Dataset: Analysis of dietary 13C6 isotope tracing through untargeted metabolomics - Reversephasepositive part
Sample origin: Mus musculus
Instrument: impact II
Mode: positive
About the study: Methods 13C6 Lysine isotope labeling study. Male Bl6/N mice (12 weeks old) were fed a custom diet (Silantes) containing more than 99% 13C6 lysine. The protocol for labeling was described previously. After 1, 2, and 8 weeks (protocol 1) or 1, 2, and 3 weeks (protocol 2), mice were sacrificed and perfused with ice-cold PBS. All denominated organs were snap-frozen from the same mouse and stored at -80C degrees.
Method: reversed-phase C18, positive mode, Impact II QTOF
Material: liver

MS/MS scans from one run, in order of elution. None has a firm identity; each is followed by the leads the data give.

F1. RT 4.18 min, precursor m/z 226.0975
strong (>30%): 125.0145 [C7H6Cl+] 127.0116
medium (5-30%): 77.0374 [C6H5+] 89.0379 [C7H5+] 115.0537 [C9H7+] 116.0608 126.0180 128.0612 [C10H8+•] 129.0680 141.0094 [C7H6ClO+] 145.9286 163.0299 [C10H8Cl+] 179.0615 [C11H12Cl+] 181.0591 191.0613 [C12H12Cl+] 207.0567 209.0716 [C12H14ClO+] 211.0700
Result: Tentative composition C12H17ClNO+. The call may need more than this one scan.

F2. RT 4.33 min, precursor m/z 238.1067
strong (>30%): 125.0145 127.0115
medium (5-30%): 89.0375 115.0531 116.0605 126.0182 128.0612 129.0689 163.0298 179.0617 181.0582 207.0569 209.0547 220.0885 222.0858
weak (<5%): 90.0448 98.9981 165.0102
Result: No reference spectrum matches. No confident formula. By mass alone: 129.0689 C10H9+, 115.0531 C9H7+, 89.0375 C7H5+.

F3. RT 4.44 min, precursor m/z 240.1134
strong (>30%): 125.0144 [C7H6Cl+] 127.0116 209.0719 [C12H14ClO+]
medium (5-30%): 77.0372 [C6H5+] 89.0379 [C7H5+] 115.0534 [C9H7+] 126.0175 128.0615 129.0686 [C10H9+] 141.0089 [C7H6ClO+] 179.0617 [C11H12Cl+] 181.0586 191.0619 [C12H12Cl+] 207.0570 211.0699 220.0881 238.0984 240.1146 [precursor]
Result: Tentative composition C13H19ClNO+.

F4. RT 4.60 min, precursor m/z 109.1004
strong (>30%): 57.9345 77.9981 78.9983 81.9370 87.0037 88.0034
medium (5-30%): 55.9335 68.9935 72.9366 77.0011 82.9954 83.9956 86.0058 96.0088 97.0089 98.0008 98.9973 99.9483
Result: Tentative composition C8H13+. Another ion of the same compound would help confirm this. Some main peaks are unassigned, so the spectrum may be mixed.

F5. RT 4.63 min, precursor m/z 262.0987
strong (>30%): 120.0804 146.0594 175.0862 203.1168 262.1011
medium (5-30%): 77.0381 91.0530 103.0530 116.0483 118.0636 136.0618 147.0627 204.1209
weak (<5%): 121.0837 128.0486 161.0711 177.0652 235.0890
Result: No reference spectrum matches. Formula candidates: C13H16N3OS+ 0.79. Top candidate: [M+H]+ of C13H15N3OS. Assuming C13H16N3OS+: main product ions: 235.0890 C12H15N2OS+, 203.1168 C12H15N2O+, 175.0862 C10H11N2O+, 146.0594 C9H8NO+, 120.0804 C8H10N+, 118.0636 C8H8N+, 116.0483 C8H6N+, 103.0530 C8H7+, 91.0530 C7H7+, 77.0381 C6H5+.

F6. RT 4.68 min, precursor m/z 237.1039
strong (>30%): 120.0798 [C8H10N+] 125.0146 146.0593 [C9H8NO+] 179.0614 207.0565 [C10H11N2OS+]
medium (5-30%): 89.0382 [C7H5+] 91.0541 [C7H7+] 115.0527 [C9H7+] 116.0609 126.0183 127.0112 128.0609 152.0248 175.0860 [C10H11N2O+] 181.0578 203.1168 [C12H15N2O+] 220.0877 237.1049 [precursor]
Result: Tentative composition C12H17N2OS+. The call may need more than this one scan.

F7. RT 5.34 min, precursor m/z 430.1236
strong (>30%): 125.0146 [C7H6Cl+] 180.0571 [C10H11ClN+] 207.0564 [C12H12ClO+] 236.0835 [C13H15ClNO+] 238.0996 254.0930 [C13H17ClNO2+]
medium (5-30%): 101.0226 [C4H5O3+] 127.0123 179.0616 [C11H12Cl+] 201.1125 [C13H15NO+•] 208.0886 [C12H15ClN+] 209.0944 [C15H13O+] 220.0872 [C13H15ClN+] 224.0745 [C7H14NO7+] 237.0869 240.0954 256.0925 [C9H19ClNO5+] 430.1289 [precursor]
Result: Likely formula C19H24ClNO8 ([M+H]+, ion C19H25ClNO8+).
Possible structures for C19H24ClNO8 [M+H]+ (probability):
- CN(OC1OC(C(=O)O)C(O)C(O)C1O)C1(c2ccccc2Cl)CCCCC1=O (in silico): 15%
- something else: 85%

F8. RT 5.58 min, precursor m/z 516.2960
strong (>30%): 126.0210 [C2H8NO3S+] 462.2674 [C26H40NO4S+] 480.2767 [C26H42NO5S+] 481.2801
medium (5-30%): 119.0859 121.1005 [C9H13+] 133.1009 [C10H13+] 145.0983 147.1162 [C11H15+] 159.1148 161.1322 [C12H17+] 173.1333 199.1477 [C15H19+] 208.0625 [C7H14NO4S+] 213.1633 [C16H21+] 337.2519 [C24H33O+] 463.2722 498.2885 [C26H44NO6S+]
Result: [M+H]+ of C26H45NO7S; best candidate, uncertain: taurohyocholic acid, CC(CCC(=O)NCCS(=O)(=O)O)C1CCC2C3C(O)C(O)C4CC(O)CCC4(C)C3CCC12C. Likely class: Steroids and steroid derivatives.
Possible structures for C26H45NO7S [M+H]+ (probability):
- taurohyocholic acid, CC(CCC(=O)NCCS(=O)(=O)O)C1CCC2C3C(O)C(O)C4CC(O)CCC4(C)C3CCC12C: 54%
- CC(CCC(=O)NCCS(=O)(=O)O)C1CCC2C3CC(O)C4CC(O)CCC4(C)C3CC(O)C12C: 7%
- CC(CCC(=O)NCCS(=O)(=O)O)C1CCC2C3(O)CCC4CC(O)CCC4(C)C3CC(O)C12C: 5%
- something else: 34%

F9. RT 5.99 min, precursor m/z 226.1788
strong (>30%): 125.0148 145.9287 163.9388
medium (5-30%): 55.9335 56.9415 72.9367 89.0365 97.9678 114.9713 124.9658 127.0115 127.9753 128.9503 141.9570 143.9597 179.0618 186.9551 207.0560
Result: Likely inorganic or metal-containing ion.

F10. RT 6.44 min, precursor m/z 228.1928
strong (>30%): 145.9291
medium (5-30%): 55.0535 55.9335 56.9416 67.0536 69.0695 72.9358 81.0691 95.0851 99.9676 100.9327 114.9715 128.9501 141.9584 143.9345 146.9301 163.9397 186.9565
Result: Likely inorganic or metal-containing ion.

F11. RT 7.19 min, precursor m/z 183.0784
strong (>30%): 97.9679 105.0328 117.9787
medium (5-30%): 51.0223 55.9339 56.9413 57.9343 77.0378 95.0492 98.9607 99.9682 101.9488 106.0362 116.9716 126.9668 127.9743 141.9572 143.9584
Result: Likely Benzophenone, O=C(c1ccccc1)c1ccccc1 (C13H10O, [M+H]+). Some main peaks are unassigned, so the spectrum may be mixed.

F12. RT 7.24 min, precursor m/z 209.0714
strong (>30%): 125.0142 [C7H6Cl+] 141.0095 [C7H6ClO+]
medium (5-30%): 77.0384 [C6H5+] 84.9593 89.0379 [C7H5+] 113.0132 126.0185 127.0122 128.0616 142.0113 143.0068 149.0598 163.0303 [C10H8Cl+] 184.9675 191.0598 209.0733 [precursor]
weak (<5%): 129.0675 150.0648
Result: Likely formula C12H13ClO ([M+H]+, ion C12H14ClO+).
Possible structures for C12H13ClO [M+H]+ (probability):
- (2-chlorophenyl)-cyclopentylmethanone, O=C(c1ccccc1Cl)C1CCCC1: 18%
- (4-chlorophenyl)-cyclopentylmethanone, O=C(c1ccc(Cl)cc1)C1CCCC1: 6%
- something else: 76%

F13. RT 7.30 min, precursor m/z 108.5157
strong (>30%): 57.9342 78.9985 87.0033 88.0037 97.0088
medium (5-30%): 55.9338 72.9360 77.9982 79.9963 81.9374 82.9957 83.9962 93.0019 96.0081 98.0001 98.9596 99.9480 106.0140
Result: Likely inorganic or metal-containing ion. A better scan would help confirm this.

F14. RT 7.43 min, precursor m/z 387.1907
strong (>30%): 175.0152 [C6H8O4P+] 331.1295 [C15H24O6P+] 387.1932 [precursor]
medium (5-30%): 57.0690 [C4H9+] 71.0475 83.0478 [C5H7O+] 147.1167 [C11H15+] 231.0780 [C10H16O4P+] 275.0706 332.1335
weak (<5%): 77.0372 [C6H5+] 98.9836 101.0581 121.1015 128.0624 181.0256 227.0468 333.1374
Result: Tentative composition C19H32O6P+.
Possible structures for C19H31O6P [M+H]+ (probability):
- CC(C)(C)c1ccc(OP2(=O)OCC(CO)(CO)CO2)c(C(C)(C)C)c1 (in silico): 18%
- something else: 82%

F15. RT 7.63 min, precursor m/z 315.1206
strong (>30%): 105.0329 [C7H5O+] 149.0589 [C9H9O2+]
medium (5-30%): 77.0377 [C6H5+] 150.0624
weak (<5%): 95.0483 106.0360
Result: [M+H]+ of C18H18O5; probably Diethylene glycol dibenzoate, O=C(OCCOCCOC(=O)c1ccccc1)c1ccccc1 or a near isomer.
Possible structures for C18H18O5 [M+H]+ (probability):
- Diethylene glycol dibenzoate, O=C(OCCOCCOC(=O)c1ccccc1)c1ccccc1: 42%
- something else: 58%
